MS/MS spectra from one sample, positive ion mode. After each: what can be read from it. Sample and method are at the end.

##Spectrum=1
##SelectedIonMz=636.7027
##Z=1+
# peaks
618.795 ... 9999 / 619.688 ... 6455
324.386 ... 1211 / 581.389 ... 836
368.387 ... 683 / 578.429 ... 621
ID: Best ion formula, uncertain: C43H90NO+. Retention 84.1 min.

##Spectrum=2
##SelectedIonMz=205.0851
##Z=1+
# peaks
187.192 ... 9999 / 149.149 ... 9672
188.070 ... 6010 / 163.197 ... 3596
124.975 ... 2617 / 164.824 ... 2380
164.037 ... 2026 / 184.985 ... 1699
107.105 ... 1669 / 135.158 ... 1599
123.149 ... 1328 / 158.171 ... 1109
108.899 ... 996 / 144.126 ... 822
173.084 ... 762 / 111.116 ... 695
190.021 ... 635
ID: Best ion formula, uncertain: C12H13O3+. This scan alone may not settle the call. Some main peaks are unassigned, so the spectrum may be mixed. Retention 83.3 min.

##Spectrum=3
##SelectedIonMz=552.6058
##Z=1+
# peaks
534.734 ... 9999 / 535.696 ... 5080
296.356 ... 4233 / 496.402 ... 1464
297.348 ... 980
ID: Reads as inorganic or metal-containing ion. (p = 0.80). Retention 83.0 min.

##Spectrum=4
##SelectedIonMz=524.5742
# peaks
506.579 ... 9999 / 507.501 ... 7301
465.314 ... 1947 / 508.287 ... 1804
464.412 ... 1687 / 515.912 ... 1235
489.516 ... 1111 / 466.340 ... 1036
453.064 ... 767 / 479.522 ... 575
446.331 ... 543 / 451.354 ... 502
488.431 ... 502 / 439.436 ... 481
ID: Best ion formula, uncertain: C35H74NO+. This scan alone may not settle the call. Retention 83.5 min.

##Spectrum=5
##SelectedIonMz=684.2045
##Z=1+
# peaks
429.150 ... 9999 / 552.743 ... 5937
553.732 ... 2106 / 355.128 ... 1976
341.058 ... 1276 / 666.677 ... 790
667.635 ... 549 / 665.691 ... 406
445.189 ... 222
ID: Reads as siloxane background ion. This scan alone may not settle the call. (p = 0.93). Retention 84.5 min.

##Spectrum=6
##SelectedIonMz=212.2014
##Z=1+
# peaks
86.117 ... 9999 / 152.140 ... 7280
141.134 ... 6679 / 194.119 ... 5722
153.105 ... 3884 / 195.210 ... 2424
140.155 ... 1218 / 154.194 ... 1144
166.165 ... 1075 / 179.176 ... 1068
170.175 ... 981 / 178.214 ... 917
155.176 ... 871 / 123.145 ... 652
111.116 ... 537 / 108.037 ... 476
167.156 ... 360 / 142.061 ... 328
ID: Best ion formula, uncertain: C13H26NO+. This scan alone may not settle the call. Some main peaks are unassigned, so the spectrum may be mixed. Retention 83.9 min.

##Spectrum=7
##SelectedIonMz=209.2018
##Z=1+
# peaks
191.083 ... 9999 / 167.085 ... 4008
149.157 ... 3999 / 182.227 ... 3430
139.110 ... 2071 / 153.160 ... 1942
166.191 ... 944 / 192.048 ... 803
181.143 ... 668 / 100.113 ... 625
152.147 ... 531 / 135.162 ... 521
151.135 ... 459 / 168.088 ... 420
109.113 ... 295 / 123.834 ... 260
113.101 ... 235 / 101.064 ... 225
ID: The ion is C13H25N2+. This scan alone may not settle the call. Some main peaks are unassigned, so the spectrum may be mixed. Retention 84.0 min.

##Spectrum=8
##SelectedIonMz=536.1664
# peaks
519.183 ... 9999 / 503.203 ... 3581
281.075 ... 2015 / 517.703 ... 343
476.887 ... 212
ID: Reads as siloxane background ion. This scan alone may not settle the call. (p = 0.93). Retention 84.3 min.

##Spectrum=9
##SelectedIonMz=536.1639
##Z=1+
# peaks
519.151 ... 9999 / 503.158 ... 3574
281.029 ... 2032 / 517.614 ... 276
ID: Reads as siloxane background ion. This scan alone may not settle the call. (p = 0.93). Retention 83.2 min.

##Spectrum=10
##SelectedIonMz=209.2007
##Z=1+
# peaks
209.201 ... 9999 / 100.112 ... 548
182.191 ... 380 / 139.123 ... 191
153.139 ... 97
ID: Likely formula C13H24N2 ([M+H]+, ion C13H25N2+). (p = 0.82). Retention 83.0 min.
Peak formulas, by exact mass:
  m/z 100.112 C6H14N+
  m/z 139.123 C8H15N2+
  m/z 153.139 C9H17N2+
  m/z 182.191 C12H24N+
  m/z 209.201 C13H25N2+ (precursor)

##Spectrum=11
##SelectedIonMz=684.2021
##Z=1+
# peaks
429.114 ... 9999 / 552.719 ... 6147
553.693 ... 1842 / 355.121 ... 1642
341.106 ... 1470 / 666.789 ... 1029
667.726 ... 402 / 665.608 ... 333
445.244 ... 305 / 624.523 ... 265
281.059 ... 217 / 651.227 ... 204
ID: Reads as siloxane background ion. This scan alone may not settle the call. (p = 0.93). Retention 83.1 min.

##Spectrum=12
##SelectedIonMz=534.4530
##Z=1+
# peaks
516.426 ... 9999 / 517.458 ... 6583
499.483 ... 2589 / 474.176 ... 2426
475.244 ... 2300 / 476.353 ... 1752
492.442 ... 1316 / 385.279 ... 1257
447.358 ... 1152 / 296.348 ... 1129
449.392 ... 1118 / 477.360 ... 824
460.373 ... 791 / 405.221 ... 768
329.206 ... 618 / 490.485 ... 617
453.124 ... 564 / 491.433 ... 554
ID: Best ion formula, uncertain: C33H60NO4+. This scan alone may not settle the call. Retention 84.3 min.

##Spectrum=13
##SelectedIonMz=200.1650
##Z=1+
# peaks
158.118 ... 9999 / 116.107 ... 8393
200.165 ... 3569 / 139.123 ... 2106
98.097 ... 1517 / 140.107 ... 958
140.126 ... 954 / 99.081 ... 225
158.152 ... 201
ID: Likely formula C11H21NO2 ([M+H]+, ion C11H22NO2+). (p = 0.74). Retention 83.9 min.
Peak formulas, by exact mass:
  m/z 98.097 C6H12N+
  m/z 116.107 C6H14NO+
  m/z 140.107 C8H14NO+
  m/z 158.118 C8H16NO2+
  m/z 200.165 C11H22NO2+ (precursor)

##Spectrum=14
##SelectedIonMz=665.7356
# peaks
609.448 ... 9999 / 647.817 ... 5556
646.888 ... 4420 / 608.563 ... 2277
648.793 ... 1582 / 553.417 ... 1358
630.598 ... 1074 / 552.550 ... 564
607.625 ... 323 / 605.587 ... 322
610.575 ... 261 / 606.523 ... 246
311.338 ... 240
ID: Reads as inorganic or metal-containing ion. This scan alone may not settle the call. (p = 0.76). Retention 83.5 min.

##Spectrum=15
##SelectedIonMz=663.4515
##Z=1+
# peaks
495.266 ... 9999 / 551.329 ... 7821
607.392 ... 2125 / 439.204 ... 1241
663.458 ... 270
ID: [M+H]+ of C42H63O4P; probably Tris(2,4-di-tert-butylphenyl)phosphate, CC(C)(C)c1ccc(OP(=O)(Oc2ccc(C(C)(C)C)cc2C(C)(C)C)Oc2ccc(C(C)(C)C)cc2C(C)(C)C)c(C(C)(C)C)c1 or a near isomer. Class: Organic phosphoric acids and derivatives. (p = 0.75). Retention 83.3 min.
Peak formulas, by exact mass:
  m/z 439.204 C26H32O4P+
  m/z 495.266 C30H40O4P+
  m/z 551.329 C34H48O4P+
  m/z 607.392 C38H56O4P+
  m/z 663.458 C42H64O4P+ (precursor)
Candidates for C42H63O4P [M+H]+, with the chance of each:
  Tris(2,4-di-tert-butylphenyl)phosphate, CC(C)(C)c1ccc(OP(=O)(Oc2ccc(C(C)(C)C)cc2C(C)(C)C)Oc2ccc(C(C)(C)C)cc2C(C)(C)C)c(C(C)(C)C)c1 (49%)
  tris(3,5-ditert-butylphenyl) phosphate, CC(C)(C)c1cc(OP(=O)(Oc2cc(C(C)(C)C)cc(C(C)(C)C)c2)Oc2cc(C(C)(C)C)cc(C(C)(C)C)c2)cc(C(C)(C)C)c1 (4%)
  not listed (47%)

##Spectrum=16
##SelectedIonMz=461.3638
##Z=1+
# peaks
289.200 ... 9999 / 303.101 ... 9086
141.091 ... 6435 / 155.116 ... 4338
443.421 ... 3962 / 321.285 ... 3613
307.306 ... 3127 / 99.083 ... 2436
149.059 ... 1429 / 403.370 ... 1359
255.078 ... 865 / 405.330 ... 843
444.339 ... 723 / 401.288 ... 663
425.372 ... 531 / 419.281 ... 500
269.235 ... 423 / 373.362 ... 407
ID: The ion is C29H49O4+. This scan alone may not settle the call. Some main peaks are unassigned, so the spectrum may be mixed. Retention 83.9 min.

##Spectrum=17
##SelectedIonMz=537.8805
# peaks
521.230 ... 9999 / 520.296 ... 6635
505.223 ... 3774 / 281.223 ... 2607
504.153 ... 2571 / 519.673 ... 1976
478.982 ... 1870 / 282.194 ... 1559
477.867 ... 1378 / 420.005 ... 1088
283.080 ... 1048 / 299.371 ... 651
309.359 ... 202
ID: Reads as inorganic or metal-containing ion. This scan alone may not settle the call. (p = 0.78). Retention 84.1 min.

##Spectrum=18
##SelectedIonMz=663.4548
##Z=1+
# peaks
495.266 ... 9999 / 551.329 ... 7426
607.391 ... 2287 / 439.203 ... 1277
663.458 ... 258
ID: [M+H]+ of C42H63O4P; probably Tris(2,4-di-tert-butylphenyl)phosphate, CC(C)(C)c1ccc(OP(=O)(Oc2ccc(C(C)(C)C)cc2C(C)(C)C)Oc2ccc(C(C)(C)C)cc2C(C)(C)C)c(C(C)(C)C)c1 or a near isomer. Class: Organic phosphoric acids and derivatives. (p = 0.75). Retention 84.4 min.
Peak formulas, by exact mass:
  m/z 439.203 C26H32O4P+
  m/z 495.266 C30H40O4P+
  m/z 551.329 C34H48O4P+
  m/z 607.391 C38H56O4P+
  m/z 663.458 C42H64O4P+ (precursor)
Candidates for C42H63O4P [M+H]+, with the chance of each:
  Tris(2,4-di-tert-butylphenyl)phosphate, CC(C)(C)c1ccc(OP(=O)(Oc2ccc(C(C)(C)C)cc2C(C)(C)C)Oc2ccc(C(C)(C)C)cc2C(C)(C)C)c(C(C)(C)C)c1 (49%)
  tris(3,5-ditert-butylphenyl) phosphate, CC(C)(C)c1cc(OP(=O)(Oc2cc(C(C)(C)C)cc(C(C)(C)C)c2)Oc2cc(C(C)(C)C)cc(C(C)(C)C)c2)cc(C(C)(C)C)c1 (4%)
  not listed (47%)

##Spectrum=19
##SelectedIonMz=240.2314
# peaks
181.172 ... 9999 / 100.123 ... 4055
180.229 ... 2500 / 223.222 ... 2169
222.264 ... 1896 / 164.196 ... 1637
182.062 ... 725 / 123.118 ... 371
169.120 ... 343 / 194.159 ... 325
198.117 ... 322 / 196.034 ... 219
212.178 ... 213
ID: Best ion formula, uncertain: C15H30NO+. This scan alone may not settle the call. Some main peaks are unassigned, so the spectrum may be mixed. Retention 83.3 min.

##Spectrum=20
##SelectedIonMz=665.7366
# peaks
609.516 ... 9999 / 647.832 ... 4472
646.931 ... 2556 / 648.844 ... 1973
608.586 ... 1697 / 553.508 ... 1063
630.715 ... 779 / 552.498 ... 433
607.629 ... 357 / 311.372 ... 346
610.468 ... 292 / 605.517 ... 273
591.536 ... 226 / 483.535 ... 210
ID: Reads as inorganic or metal-containing ion. (p = 0.80). Retention 84.6 min.

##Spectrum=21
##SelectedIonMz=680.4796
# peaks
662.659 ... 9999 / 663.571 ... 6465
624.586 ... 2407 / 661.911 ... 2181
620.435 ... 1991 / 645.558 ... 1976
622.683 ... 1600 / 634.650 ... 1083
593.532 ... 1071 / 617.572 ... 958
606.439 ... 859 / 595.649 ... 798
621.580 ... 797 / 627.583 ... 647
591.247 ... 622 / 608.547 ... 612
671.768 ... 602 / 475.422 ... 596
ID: Best ion formula, uncertain: C42H67NO4P+. Another ion of the same compound would help confirm this. Some main peaks are unassigned, so the spectrum may be mixed. Retention 83.4 min.

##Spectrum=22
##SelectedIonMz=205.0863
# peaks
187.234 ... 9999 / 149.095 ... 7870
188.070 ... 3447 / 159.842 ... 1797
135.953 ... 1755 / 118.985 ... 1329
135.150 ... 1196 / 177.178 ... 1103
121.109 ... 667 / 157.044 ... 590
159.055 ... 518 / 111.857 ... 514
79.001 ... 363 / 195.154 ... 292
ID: The ion is C12H13O3+. This scan alone may not settle the call. Some main peaks are unassigned, so the spectrum may be mixed. Retention 84.4 min.

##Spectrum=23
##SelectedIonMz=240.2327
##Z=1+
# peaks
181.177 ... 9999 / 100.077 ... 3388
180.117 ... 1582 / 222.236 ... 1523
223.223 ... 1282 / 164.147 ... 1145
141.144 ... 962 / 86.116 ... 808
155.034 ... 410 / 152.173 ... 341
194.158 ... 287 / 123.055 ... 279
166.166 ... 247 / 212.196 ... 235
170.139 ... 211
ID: Best ion formula, uncertain: C15H30NO+. This scan alone may not settle the call. Some main peaks are unassigned, so the spectrum may be mixed. Retention 84.5 min.

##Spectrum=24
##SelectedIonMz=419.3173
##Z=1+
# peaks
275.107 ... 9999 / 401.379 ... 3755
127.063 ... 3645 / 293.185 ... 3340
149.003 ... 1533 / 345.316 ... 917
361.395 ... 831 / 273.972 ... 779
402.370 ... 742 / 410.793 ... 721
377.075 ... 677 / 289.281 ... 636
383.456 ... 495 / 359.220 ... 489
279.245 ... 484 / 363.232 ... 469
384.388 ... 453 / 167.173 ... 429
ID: Best ion formula, uncertain: C26H43O4+. This scan alone may not settle the call. Some main peaks are unassigned, so the spectrum may be mixed. Retention 83.8 min.

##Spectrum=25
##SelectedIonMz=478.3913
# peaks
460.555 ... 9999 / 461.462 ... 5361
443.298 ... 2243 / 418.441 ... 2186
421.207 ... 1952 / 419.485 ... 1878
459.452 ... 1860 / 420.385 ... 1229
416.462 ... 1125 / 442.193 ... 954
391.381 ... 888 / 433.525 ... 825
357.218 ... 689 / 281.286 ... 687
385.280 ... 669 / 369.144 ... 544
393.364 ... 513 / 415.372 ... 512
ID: Best ion formula, uncertain: C29H52NO4+. This scan alone may not settle the call. Some main peaks are unassigned, so the spectrum may be mixed. Retention 83.7 min.

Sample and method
Source: Homo sapiens
MS platform: LTQ Orbitrap Velos
Study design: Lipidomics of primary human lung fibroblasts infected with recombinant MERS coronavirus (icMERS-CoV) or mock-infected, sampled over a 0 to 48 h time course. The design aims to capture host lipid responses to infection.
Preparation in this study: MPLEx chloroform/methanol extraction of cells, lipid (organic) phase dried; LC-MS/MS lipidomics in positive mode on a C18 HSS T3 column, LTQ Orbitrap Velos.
Treatment: mock infection (control)
Time: 24 h
Material: primary lung fibroblasts
Method: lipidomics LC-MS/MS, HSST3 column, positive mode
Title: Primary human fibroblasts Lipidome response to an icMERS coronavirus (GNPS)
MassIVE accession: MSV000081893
